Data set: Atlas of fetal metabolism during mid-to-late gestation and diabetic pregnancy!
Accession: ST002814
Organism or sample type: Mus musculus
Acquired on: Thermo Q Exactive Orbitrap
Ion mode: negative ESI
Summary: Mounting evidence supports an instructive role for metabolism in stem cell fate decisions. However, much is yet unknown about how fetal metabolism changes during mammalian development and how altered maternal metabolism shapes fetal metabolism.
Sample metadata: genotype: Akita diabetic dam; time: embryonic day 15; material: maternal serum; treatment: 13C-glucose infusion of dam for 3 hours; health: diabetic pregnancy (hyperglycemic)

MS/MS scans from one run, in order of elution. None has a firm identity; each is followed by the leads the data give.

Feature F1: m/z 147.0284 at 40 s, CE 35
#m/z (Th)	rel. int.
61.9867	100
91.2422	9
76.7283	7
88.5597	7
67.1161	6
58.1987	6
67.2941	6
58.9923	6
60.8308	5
Ion formula probably C5H7O5-. This scan alone may not settle the call. Much of the strong signal is not assigned to this ion. The spectrum may be mixed.

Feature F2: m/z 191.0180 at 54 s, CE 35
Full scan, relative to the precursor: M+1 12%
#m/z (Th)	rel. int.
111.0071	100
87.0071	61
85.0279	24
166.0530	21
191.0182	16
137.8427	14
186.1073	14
Composition C6H7O7-; not identified further. This scan alone may not settle the call. Much of the strong signal is not assigned to this ion.

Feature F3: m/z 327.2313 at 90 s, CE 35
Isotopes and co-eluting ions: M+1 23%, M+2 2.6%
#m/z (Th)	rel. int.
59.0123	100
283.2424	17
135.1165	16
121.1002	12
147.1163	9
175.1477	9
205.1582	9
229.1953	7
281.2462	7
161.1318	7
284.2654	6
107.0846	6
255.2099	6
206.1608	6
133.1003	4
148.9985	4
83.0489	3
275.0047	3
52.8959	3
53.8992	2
Ion formula probably C22H31O2-. This spectrum alone may not be enough to confirm it.

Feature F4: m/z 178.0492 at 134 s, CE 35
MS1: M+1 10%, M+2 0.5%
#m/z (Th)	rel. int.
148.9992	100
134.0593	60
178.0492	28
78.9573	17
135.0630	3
Ion formula probably C9H8NO3-. This spectrum alone may not be enough to confirm it. Much of the strong signal is not assigned to this ion.

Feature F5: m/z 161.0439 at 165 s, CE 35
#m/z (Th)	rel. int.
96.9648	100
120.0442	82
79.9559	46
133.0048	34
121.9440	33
Ion formula probably C6H9O5-. Another ion of the same compound would help confirm this. Much of the strong signal is not assigned to this ion. The spectrum may be mixed.

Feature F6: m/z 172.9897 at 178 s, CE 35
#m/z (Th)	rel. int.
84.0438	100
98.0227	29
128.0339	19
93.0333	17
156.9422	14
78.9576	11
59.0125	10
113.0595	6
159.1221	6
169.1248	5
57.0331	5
Composition C6H5O4S-; not identified further. This scan alone may not settle the call. Much of the strong signal is not assigned to this ion. The spectrum may be mixed.

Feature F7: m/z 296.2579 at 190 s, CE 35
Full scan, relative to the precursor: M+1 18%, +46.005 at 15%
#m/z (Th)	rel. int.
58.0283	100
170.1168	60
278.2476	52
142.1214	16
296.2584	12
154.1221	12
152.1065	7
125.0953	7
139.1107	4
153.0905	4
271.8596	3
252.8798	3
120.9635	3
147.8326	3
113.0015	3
Composition C18H34NO2-; not identified further. Much of the strong signal is not assigned to this ion.

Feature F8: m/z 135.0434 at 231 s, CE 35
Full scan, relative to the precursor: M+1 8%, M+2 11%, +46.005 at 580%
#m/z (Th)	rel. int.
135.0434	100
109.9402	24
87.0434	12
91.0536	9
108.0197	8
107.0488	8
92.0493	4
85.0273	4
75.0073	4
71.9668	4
Losses from the precursor: CO to 107.0488, CO2 to 91.0536. Low-mass fragments fit 108.0197 C4H2N3O-.

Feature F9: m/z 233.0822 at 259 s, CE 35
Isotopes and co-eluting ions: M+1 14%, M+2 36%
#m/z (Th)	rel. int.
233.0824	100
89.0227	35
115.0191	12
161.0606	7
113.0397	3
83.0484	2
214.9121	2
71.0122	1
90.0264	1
Ion C13H13O4-, likely [M-H]- of C13H14O4; structure open.

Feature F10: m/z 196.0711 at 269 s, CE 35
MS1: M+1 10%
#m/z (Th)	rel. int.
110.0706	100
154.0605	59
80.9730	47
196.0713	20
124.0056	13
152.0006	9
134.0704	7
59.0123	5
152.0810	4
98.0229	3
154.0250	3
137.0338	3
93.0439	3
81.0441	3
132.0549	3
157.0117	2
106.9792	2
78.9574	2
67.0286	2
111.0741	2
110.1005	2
Tentatively N-Acetylhistidine, CC(=O)NC(Cc1cnc[nH]1)C(=O)O (C8H11N3O3, [M-H]-).

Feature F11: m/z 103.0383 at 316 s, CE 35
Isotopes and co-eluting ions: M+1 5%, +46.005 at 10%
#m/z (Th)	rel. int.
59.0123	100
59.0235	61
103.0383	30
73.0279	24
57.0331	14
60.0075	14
Losses from the precursor: CH2O to 73.0279, CH2O2 to 57.0331.

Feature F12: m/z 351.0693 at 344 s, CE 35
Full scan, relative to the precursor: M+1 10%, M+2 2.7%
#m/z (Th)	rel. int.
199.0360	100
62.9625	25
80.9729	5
Tentative formulas, best first: C10H16N4O8P-, score 0.24.

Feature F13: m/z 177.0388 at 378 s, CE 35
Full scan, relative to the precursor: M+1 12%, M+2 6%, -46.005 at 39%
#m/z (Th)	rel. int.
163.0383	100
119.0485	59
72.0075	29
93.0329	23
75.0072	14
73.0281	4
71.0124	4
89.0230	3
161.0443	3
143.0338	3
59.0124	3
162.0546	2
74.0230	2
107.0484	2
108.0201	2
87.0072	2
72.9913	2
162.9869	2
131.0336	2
Ion formula probably C6H9O6-. Another ion of the same compound would help confirm this. Much of the strong signal is not assigned to this ion.

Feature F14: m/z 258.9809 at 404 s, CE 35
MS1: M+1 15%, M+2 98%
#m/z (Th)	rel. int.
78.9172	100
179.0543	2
Reads as inorganic or metal-containing ion. This scan alone may not settle the call. (p = 0.78)

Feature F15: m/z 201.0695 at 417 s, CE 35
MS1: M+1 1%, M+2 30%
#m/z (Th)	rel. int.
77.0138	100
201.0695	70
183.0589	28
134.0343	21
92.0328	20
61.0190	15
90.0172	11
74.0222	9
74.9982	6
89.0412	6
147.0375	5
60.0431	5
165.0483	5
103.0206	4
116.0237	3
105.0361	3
Tentative formulas, best first: C8H13N2O2S-, score 0.30. Losses from the precursor: H2O to 183.0589.

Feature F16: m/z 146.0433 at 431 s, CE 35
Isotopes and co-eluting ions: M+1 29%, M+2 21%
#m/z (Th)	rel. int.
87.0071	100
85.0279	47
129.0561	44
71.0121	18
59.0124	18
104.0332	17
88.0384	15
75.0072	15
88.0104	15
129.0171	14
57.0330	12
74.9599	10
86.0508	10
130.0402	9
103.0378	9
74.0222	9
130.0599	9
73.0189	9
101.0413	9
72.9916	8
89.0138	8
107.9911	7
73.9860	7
Losses from the precursor: NH3 to 129.0171, C2H2O to 104.0332, C2H5NO2 to 71.0121.

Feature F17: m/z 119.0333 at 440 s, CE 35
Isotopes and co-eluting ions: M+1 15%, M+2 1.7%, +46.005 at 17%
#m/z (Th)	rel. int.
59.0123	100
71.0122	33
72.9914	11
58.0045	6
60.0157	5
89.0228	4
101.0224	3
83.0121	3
Possibly a dimer of the ion at 59.0123. Losses from the precursor: C2H6O to 72.9914, C2H4O2 to 59.0123.

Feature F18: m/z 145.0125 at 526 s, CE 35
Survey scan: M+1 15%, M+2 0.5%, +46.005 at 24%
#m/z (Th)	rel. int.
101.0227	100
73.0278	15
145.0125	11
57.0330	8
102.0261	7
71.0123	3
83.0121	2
[M-H]- of C5H6O5, probably Alpha-ketoglutaric acid, O=C(O)CCC(=O)C(=O)O.

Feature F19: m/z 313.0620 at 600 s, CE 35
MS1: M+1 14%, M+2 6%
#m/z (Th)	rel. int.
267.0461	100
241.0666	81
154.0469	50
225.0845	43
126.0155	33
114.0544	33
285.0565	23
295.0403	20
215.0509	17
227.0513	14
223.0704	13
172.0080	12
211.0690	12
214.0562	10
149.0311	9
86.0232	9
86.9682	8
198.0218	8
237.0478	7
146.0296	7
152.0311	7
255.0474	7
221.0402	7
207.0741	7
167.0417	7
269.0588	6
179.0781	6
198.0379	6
Composition C10H14N2NaO8-; not identified further. Another ion of the same compound would help confirm this.
